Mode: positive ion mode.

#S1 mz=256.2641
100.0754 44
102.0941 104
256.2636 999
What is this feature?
The ion is C16H34NO+. This scan alone may not settle the call. tR 349 s.

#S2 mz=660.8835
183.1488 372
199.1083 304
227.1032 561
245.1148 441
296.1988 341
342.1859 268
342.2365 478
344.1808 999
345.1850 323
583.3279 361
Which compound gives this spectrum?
No annotation. tR 214 s.

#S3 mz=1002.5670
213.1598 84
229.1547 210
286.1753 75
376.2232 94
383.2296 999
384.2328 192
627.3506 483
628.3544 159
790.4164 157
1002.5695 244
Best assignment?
Likely formula C52H75N9O11 ([M+H]+, ion C52H76N9O11+). tR 210 s.
Peaks:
1002.5695: C52H76N9O11+ (precursor)
229.1547: C11H21N2O3+
213.1598: C11H21N2O2+

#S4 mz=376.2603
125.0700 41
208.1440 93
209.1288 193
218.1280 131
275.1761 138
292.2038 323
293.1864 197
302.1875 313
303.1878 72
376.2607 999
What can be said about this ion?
The ion is C21H34N3O3+. Likely class: Benzene and substituted derivatives. tR 264 s.
Peaks:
376.2607: C21H34N3O3+ (precursor)
293.1864: C16H25N2O3+ (C5H9N lost)
275.1761: C16H23N2O2+
218.1280: C12H16N3O+
209.1288: C11H17N2O2+
208.1440: C11H18N3O+
125.0700: C6H9N2O+

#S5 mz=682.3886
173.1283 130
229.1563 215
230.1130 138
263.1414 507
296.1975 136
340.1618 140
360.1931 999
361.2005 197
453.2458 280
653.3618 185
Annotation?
Not annotated. tR 215 s.

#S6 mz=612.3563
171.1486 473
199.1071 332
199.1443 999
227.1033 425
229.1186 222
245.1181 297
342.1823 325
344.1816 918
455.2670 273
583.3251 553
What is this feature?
Unassigned. tR 210 s.

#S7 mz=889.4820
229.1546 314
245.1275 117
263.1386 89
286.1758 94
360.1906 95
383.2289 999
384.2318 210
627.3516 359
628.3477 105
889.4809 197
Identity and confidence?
[M+H]+ of C46H64N8O10; a weak lead is CCC(C)C(NC(=O)C1CCCN1C(=O)CNC(=O)C1CCCN1C(=O)C(Cc1ccccc1)NC(=O)C1CCCN1C(=O)C(Cc1ccc(O)cc1)NC(=O)C(N)C(C)C)C(=O)O or something close to it. Likely class: Carboxylic acids and derivatives. tR 207 s.
Peaks:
889.4809: C46H65N8O10+ (precursor)
263.1386: C14H19N2O3+
229.1546: C11H21N2O3+
Structure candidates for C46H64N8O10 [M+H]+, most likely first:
0.38 CCC(C)C(NC(=O)C1CCCN1C(=O)CNC(=O)C1CCCN1C(=O)C(Cc1ccccc1)NC(=O)C1CCCN1C(=O)C(Cc1ccc(O)cc1)NC(=O)C(N)C(C)C)C(=O)O
0.62 none of these

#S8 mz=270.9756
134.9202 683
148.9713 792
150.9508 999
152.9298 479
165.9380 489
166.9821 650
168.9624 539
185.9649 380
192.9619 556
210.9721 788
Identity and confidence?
Reads as inorganic or metal-containing ion. tR 582 s.

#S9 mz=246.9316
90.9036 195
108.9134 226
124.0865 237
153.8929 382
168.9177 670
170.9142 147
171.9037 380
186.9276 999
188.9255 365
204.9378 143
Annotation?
Reads as inorganic or metal-containing ion. tR 590 s.

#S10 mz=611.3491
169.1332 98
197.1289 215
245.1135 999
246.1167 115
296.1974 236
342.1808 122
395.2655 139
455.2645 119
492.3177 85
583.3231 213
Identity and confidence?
Unknown. tR 206 s.

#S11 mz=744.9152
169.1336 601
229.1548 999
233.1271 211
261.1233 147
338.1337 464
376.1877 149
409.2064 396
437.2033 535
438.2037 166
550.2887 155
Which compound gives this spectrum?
Unassigned. tR 214 s.

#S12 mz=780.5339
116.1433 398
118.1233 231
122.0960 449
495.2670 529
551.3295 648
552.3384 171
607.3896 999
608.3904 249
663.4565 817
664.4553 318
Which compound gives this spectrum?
By mass alone: 122.0960 C8H12N+, 118.1233 C6H16NO+, 116.1433 C7H18N+. tR 505 s.

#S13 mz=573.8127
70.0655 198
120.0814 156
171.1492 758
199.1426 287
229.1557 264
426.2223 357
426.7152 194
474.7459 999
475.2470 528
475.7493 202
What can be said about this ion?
By mass alone: 120.0814 C8H10N+, 70.0655 C4H8N+. tR 203 s.

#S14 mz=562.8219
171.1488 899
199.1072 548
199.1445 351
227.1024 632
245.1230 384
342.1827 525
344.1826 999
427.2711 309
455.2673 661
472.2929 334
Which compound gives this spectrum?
Unassigned. tR 205 s.

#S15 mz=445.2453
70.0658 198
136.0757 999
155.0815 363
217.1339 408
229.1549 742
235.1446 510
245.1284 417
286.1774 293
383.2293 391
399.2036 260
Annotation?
Mass differences fit C2H6O to 399.2036. By mass alone: 70.0658 C4H8N+. tR 203 s.

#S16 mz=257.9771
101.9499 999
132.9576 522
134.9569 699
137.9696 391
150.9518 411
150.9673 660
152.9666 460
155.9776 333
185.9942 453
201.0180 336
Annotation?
Reads as inorganic or metal-containing ion. tR 585 s.

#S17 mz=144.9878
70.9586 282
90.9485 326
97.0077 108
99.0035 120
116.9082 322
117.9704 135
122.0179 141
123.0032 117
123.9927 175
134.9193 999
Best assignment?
Reads as inorganic or metal-containing ion. tR 585 s.

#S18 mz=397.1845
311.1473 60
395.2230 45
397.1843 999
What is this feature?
[M+Na]+ of C18H30O8; best candidate, uncertain: C=C(C)C(=O)OCCOCCOCCOCCOCCOC(=O)C(=C)C. Another ion of the same compound would help confirm this. tR 255 s.

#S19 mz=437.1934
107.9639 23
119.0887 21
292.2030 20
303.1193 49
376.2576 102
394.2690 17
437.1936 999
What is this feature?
Best ion formula, uncertain: C24H30NaO6+. This scan alone may not settle the call. tR 270 s.

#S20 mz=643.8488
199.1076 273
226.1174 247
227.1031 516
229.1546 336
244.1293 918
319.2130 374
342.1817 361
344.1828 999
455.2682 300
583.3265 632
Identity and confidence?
Unknown. tR 201 s.

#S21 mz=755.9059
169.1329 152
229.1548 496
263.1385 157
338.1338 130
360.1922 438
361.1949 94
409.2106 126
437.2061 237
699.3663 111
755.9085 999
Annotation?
No confident match or formula. tR 213 s.

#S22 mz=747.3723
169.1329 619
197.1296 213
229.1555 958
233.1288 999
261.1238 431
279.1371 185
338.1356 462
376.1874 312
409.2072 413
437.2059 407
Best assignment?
Likely formula C39H50N6O9 ([M+H]+, ion C39H51N6O9+). Likely class: Polypeptides. This scan alone may not settle the call. tR 210 s.
Peaks:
409.2072: C19H29N4O6+
338.1356: C15H20N3O6+
261.1238: C14H17N2O3+
233.1288: C13H17N2O2+
229.1555: C11H21N2O3+
197.1296: C10H17N2O2+
169.1329: C9H17N2O+

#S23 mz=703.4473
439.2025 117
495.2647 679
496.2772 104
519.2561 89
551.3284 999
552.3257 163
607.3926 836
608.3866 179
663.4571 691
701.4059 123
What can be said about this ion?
Best ion formula, uncertain: C42H65NaO5P+. tR 497 s.
Peaks:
663.4571: C42H64O4P+ (HNaO lost)
496.2772: C30H41O4P+•

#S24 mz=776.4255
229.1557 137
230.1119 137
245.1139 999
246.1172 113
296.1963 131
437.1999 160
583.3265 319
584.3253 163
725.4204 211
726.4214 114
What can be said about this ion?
No confident match or formula. tR 207 s.

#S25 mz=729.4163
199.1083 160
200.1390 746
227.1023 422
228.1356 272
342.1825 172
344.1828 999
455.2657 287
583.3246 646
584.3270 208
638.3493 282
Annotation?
Mass differences fit C3H9NO2 to 638.3493. tR 222 s.

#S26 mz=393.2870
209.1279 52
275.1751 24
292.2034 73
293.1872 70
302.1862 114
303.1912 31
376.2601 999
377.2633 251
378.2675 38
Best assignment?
[M+NH4]+ of C21H33N3O3; best candidate, uncertain: CC(C)(C)C(=O)Nc1cc(NC(=O)C(C)(C)C)cc(NC(=O)C(C)(C)C)c1. Likely class: Benzene and substituted derivatives. tR 263 s.
Peaks:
376.2601: C21H34N3O3+ (NH3 lost)
302.1862: C19H26O3+•
293.1872: C16H25N2O3+
209.1279: C11H17N2O2+
Structure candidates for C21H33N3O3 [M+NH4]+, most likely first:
0.67 CC(C)(C)C(=O)Nc1cc(NC(=O)C(C)(C)C)cc(NC(=O)C(C)(C)C)c1
0.05 N-[3,5-bis(2-methylbutanoylamino)phenyl]-2-methylbutanamide, CCC(C)C(=O)Nc1cc(NC(=O)C(C)CC)cc(NC(=O)C(C)CC)c1
0.28 none of these

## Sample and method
Organism: Akkermansia muciniphila
Acquired on: impact HD
Run details: setting: anaerobic; extract: methanol-water (1:1); medium: diluted BHI; material: bacterial culture; treatment: no compound mix (control); time: 48 h; strain: ATCC BAA-835
Study: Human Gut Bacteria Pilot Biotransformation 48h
